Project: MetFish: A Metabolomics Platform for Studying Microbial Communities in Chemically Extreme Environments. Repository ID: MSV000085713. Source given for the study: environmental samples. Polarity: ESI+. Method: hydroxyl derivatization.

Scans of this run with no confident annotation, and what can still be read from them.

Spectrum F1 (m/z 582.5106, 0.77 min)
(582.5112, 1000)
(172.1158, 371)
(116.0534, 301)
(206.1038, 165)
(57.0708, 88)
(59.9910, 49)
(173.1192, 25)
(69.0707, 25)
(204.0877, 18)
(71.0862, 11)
Fragments with one fitting formula: 69.0707 C5H9+, 57.0708 C4H9+.

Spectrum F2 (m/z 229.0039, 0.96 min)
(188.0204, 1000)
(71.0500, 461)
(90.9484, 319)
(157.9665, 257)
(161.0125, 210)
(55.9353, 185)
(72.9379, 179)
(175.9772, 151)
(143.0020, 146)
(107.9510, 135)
Reads as inorganic or metal-containing ion. Confidence 0.80.

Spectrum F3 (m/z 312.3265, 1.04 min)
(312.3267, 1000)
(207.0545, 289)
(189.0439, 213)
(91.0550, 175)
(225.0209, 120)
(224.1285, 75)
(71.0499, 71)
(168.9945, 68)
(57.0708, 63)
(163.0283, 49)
Tentative composition C20H42NO+. This spectrum alone may not be enough to confirm it.

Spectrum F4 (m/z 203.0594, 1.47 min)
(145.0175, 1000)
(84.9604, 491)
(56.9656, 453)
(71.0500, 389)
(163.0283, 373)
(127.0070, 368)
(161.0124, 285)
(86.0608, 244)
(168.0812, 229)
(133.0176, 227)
Likely calcium adduct ion: CaC8H14NONa+. Confidence 0.67.

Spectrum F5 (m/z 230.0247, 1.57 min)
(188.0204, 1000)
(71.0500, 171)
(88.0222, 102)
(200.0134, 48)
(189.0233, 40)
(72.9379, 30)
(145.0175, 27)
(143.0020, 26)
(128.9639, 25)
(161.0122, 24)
Reads as inorganic or metal-containing ion. This scan alone may not settle the call. Confidence 0.78.

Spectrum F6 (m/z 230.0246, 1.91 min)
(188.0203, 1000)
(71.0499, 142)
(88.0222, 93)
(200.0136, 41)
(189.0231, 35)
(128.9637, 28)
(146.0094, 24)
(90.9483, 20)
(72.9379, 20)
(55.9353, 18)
Reads as inorganic or metal-containing ion. This scan alone may not settle the call. Confidence 0.78.

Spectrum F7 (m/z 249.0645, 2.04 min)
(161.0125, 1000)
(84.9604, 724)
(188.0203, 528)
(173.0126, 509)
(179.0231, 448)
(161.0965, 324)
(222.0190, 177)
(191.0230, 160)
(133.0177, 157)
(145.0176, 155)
Likely calcium adduct ion: CaC9H16NO3Na+. Confidence 0.63.

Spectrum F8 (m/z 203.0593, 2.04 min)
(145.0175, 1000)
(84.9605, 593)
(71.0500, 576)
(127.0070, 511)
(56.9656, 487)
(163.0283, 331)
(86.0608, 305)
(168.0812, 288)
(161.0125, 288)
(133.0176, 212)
Likely calcium adduct ion: CaC8H14NONa+. Confidence 0.67.
